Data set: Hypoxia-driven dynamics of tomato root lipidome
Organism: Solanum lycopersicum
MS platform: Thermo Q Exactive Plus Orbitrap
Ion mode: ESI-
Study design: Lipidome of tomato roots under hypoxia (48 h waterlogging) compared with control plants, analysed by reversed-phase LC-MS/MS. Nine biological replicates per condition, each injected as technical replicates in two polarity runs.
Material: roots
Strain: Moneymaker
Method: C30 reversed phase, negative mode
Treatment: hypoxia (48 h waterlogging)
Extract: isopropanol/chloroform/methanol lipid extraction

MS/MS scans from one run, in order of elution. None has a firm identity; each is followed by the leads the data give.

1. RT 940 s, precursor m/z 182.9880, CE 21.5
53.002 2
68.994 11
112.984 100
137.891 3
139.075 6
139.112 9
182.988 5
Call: Reads as inorganic or metal-containing ion. This scan alone may not settle the call.

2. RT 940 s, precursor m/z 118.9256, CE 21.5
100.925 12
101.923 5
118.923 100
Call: Reads as inorganic or metal-containing ion. This scan alone may not settle the call. The spectrum may be mixed.

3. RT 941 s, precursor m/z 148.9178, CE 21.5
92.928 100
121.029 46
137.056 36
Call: Reads as inorganic or metal-containing ion. This scan alone may not settle the call.

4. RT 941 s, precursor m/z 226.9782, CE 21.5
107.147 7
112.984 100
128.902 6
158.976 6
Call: Reads as inorganic or metal-containing ion.

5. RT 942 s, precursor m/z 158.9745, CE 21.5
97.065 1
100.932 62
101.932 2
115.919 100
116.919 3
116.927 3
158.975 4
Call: Reads as inorganic or metal-containing ion.

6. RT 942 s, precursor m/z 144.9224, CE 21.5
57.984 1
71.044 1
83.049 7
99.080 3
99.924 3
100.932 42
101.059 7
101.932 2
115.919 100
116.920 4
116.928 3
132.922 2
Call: Reads as inorganic or metal-containing ion.

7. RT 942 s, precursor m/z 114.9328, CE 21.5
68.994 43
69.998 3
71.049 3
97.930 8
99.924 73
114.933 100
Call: Reads as inorganic or metal-containing ion. This scan alone may not settle the call.

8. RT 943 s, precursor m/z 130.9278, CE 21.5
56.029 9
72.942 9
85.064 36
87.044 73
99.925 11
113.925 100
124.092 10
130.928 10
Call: Reads as inorganic or metal-containing ion. The spectrum may be mixed.

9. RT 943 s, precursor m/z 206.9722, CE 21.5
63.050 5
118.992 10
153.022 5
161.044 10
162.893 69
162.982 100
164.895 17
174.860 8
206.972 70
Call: Reads as inorganic or metal-containing ion. The spectrum may be mixed.

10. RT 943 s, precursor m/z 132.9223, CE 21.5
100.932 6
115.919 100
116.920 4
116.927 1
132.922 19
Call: Reads as inorganic or metal-containing ion. This scan alone may not settle the call.

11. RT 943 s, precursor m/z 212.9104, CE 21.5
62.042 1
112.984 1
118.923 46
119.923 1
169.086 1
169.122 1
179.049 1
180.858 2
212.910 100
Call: Reads as inorganic or metal-containing ion. This scan alone may not settle the call.

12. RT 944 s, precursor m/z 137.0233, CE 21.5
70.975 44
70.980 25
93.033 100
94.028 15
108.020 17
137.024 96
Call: Losses from the precursor: CO2 to 93.033.

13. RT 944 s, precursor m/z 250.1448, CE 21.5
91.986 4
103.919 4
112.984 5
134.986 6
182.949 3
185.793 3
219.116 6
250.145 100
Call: Reads as inorganic or metal-containing ion. This scan alone may not settle the call.

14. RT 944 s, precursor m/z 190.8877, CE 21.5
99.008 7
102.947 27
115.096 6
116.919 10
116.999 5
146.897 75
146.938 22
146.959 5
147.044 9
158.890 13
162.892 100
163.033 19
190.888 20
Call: Reads as inorganic or metal-containing ion. The spectrum may be mixed.

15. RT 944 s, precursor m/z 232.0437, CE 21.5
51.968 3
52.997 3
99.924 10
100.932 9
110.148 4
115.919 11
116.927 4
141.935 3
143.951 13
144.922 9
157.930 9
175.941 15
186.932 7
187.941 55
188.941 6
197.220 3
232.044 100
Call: Reads as inorganic or metal-containing ion. The spectrum may be mixed.

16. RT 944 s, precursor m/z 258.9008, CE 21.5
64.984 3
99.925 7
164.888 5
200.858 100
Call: Reads as inorganic or metal-containing ion. This scan alone may not settle the call.

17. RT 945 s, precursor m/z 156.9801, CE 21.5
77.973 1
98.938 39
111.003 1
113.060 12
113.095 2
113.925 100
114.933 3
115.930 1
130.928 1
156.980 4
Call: Reads as inorganic or metal-containing ion.

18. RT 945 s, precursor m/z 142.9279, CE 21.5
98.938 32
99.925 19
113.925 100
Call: Reads as inorganic or metal-containing ion. The spectrum may be mixed.

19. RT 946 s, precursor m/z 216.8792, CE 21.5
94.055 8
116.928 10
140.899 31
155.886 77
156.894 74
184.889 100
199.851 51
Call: Reads as inorganic or metal-containing ion.
